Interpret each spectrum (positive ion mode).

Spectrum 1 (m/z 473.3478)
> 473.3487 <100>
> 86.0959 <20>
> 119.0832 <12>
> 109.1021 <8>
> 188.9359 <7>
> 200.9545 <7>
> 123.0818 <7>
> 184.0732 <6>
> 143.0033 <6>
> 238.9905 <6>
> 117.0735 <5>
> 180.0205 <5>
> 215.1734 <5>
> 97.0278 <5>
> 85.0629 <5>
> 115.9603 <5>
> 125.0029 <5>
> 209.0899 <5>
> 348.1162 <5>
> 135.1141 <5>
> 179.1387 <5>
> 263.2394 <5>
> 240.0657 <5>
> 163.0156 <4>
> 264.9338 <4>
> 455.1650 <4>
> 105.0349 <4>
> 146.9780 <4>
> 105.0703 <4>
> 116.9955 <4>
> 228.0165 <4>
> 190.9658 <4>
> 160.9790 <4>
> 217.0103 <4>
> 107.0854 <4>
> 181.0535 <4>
Fragments with one fitting formula: 123.0818 C8H11O+, 109.1021 C8H13+, 105.0703 C8H9+, 86.0959 C5H12N+. Retention 203 s.

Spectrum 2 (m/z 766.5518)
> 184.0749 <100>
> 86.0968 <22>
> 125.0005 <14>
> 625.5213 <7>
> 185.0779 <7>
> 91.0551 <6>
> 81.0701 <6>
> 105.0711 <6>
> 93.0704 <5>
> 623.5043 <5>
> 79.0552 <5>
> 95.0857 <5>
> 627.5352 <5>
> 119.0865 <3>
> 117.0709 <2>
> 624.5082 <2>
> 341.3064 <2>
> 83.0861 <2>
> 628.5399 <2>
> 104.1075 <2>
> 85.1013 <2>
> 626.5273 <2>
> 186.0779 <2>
Fragments with one fitting formula: 105.0711 C8H9+, 93.0704 C7H9+, 91.0551 C7H7+, 86.0968 C5H12N+, 81.0701 C6H9+, 79.0552 C6H7+. Retention 347 s.

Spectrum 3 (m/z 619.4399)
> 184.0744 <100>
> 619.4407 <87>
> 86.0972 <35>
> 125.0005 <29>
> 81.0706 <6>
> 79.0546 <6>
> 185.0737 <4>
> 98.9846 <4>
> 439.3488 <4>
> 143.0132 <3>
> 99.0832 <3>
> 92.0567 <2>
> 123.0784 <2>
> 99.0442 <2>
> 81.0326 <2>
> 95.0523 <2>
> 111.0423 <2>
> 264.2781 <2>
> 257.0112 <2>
Fragments with one fitting formula: 86.0972 C5H12N+, 81.0706 C6H9+, 79.0546 C6H7+. Retention 211 s.

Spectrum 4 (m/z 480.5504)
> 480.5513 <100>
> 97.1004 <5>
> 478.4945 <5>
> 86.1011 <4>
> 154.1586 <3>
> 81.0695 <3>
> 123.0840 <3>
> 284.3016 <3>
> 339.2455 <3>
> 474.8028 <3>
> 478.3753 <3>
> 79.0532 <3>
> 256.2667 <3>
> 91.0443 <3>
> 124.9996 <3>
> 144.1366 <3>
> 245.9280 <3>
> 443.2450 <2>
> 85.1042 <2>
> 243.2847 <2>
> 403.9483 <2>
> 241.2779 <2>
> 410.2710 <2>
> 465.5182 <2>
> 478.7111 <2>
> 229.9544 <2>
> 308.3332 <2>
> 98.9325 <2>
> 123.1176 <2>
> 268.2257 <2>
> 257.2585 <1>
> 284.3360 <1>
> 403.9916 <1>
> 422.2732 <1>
Best ion formula, uncertain: C33H70N+. This scan alone may not settle the call. Retention 406 s.

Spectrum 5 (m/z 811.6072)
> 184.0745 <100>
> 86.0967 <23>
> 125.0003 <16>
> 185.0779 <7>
Tentatively the lipid PC 38:4 (C46H84NO8P, [M+H]+). The selected precursor is its M+1 isotope peak. Retention 304 s.

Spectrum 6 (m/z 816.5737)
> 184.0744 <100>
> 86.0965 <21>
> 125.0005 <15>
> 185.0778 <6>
Best ion formula, uncertain: C44H83NO10P+. Retention 280 s.
Peak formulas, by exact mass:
- 86.0965 C5H12N+
- 184.0744 C5H15NO4P+

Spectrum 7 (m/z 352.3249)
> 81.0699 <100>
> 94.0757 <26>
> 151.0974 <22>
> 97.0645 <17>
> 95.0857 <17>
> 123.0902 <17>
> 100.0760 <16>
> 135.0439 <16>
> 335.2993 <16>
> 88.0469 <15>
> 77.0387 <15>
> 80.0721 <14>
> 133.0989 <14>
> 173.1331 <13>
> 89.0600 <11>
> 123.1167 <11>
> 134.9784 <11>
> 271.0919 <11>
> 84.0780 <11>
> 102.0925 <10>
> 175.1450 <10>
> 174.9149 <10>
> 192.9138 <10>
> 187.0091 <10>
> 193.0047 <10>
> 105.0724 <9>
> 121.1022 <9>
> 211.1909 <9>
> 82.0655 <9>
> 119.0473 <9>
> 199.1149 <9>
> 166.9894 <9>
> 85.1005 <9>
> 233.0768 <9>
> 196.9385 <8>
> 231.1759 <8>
Composition C22H42NO2+; not identified further. This scan alone may not settle the call. Retention 217 s.
Peak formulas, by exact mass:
- 77.0387 C6H5+
- 81.0699 C6H9+
- 82.0655 C5H8N+
- 85.1005 C6H13+
- 95.0857 C7H11+
- 97.0645 C6H9O+
- 100.0760 C5H10NO+
- 102.0925 C5H12NO+
- 121.1022 C9H13+
- 123.1167 C9H15+
- 173.1331 C13H17+

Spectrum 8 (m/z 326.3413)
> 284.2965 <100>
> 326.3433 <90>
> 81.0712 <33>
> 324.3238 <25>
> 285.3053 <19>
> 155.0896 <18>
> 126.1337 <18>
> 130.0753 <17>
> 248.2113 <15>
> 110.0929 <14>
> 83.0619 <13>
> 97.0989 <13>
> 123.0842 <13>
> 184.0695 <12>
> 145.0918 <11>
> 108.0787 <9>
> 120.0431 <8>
Best ion formula, uncertain: C21H44NO+. Retention 288 s.

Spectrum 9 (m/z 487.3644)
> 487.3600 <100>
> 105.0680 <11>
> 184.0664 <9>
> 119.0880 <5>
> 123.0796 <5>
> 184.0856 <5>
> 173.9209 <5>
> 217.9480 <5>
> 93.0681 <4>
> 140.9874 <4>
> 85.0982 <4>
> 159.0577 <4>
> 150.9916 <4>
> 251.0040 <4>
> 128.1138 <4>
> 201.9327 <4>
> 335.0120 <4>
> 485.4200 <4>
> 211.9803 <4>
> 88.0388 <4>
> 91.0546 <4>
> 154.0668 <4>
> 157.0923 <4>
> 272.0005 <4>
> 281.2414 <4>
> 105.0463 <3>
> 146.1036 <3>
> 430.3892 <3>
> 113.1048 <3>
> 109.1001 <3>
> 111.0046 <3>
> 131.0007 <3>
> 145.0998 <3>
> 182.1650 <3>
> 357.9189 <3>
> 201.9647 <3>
Fragments with one fitting formula: 91.0546 C7H7+, 88.0388 C3H6NO2+. Retention 216 s.

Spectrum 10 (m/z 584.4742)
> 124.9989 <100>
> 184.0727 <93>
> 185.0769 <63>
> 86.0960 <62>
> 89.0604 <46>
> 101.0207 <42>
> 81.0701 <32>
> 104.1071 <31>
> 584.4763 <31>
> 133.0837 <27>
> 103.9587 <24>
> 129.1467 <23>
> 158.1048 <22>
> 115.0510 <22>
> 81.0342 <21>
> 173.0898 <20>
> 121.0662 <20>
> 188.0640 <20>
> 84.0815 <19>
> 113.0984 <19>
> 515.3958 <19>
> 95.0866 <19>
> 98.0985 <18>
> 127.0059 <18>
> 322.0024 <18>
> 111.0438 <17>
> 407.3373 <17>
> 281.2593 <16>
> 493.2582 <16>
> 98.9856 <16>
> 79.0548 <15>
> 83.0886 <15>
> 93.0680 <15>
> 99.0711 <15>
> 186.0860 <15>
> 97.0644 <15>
Fragments with one fitting formula: 121.0662 C8H9O+, 104.1071 C5H14NO+, 95.0866 C7H11+, 89.0604 C4H9O2+, 86.0960 C5H12N+, 84.0815 C5H10N+, 81.0701 C6H9+, 79.0548 C6H7+. Retention 224 s.

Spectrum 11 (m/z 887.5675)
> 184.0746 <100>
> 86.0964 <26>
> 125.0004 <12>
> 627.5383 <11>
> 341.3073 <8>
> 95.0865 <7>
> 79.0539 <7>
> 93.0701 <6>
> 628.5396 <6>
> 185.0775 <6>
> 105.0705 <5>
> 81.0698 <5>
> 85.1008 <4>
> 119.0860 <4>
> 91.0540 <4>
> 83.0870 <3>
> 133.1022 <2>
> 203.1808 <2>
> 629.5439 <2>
Fragments with one fitting formula: 105.0705 C8H9+, 95.0865 C7H11+, 93.0701 C7H9+, 86.0964 C5H12N+. Retention 264 s.

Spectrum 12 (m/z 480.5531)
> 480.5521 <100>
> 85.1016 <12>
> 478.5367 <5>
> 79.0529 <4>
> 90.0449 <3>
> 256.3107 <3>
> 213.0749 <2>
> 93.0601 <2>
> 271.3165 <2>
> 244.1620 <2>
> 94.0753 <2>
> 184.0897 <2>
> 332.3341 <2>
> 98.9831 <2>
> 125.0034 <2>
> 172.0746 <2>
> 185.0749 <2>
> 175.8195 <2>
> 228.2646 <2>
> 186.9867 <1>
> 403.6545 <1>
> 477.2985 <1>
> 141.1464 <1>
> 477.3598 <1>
Best ion formula, uncertain: C33H70N+. This scan alone may not settle the call. Retention 360 s.

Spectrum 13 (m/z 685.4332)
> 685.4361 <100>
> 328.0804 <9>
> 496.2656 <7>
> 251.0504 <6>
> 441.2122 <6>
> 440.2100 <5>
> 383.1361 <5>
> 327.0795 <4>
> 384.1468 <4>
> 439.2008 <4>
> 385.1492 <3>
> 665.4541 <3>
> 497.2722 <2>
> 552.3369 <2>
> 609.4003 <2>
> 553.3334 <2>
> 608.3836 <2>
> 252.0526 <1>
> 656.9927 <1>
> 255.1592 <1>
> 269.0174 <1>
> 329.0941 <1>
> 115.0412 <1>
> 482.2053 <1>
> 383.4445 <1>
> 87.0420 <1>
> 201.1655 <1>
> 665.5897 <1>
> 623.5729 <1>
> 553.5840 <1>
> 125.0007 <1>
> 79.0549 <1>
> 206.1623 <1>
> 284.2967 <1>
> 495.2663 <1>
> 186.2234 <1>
Fragments with one fitting formula: 79.0549 C6H7+. Retention 418 s.

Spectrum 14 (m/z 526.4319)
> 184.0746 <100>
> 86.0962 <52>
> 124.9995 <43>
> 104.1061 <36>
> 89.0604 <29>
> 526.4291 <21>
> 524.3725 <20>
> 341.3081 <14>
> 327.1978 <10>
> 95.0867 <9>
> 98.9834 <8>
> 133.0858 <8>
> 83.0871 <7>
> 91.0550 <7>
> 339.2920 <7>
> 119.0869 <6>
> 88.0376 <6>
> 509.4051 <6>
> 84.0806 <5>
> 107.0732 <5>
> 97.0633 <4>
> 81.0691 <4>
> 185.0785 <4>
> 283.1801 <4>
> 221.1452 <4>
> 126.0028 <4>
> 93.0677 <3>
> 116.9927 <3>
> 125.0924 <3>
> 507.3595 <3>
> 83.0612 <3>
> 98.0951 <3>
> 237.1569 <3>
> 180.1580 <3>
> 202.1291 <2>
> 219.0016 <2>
Fragments with one fitting formula: 119.0869 C9H11+, 104.1061 C5H14NO+, 95.0867 C7H11+, 91.0550 C7H7+, 89.0604 C4H9O2+, 86.0962 C5H12N+, 84.0806 C5H10N+, 83.0871 C6H11+. Retention 211 s.

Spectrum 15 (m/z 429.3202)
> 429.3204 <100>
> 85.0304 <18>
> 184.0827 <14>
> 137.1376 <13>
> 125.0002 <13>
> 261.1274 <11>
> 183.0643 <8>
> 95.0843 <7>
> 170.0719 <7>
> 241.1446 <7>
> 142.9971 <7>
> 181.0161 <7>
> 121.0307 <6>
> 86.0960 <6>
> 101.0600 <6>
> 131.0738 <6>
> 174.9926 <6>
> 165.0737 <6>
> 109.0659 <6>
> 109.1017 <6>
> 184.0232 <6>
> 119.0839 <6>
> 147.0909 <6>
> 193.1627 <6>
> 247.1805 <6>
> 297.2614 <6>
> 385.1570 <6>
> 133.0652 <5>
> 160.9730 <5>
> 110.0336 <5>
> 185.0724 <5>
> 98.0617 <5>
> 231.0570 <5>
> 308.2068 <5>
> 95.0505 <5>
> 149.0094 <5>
Fragments with one fitting formula: 142.9971 C5H3O5+, 109.1017 C8H13+, 98.0617 C5H8NO+, 95.0505 C6H7O+, 86.0960 C5H12N+. Retention 204 s.

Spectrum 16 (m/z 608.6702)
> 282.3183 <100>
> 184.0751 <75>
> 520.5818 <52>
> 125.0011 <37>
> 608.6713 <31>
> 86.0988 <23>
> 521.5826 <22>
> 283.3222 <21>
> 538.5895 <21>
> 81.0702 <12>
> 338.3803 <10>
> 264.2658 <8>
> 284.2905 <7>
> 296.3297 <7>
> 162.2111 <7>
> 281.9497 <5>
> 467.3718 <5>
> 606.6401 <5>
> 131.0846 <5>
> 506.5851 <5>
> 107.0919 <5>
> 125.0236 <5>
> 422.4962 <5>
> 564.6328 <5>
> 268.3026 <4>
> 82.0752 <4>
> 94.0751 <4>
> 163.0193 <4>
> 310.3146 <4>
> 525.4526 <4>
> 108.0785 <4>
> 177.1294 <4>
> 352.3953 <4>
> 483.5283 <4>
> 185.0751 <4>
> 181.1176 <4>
Candidate ion formulas, none certain: C41H86NO+ (57% of fragment height). Assuming C41H86NO+: fragment formulas: 538.5895 C36H76NO+, 520.5818 C36H74N+, 352.3953 C24H50N+, 338.3803 C23H48N+, 296.3297 C20H42N+, 282.3183 C19H40N+, 268.3026 C18H38N+, 81.0702 C6H9+. Retention 375 s.

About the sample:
Sample origin: Mus musculus
Instrument: maXis
Run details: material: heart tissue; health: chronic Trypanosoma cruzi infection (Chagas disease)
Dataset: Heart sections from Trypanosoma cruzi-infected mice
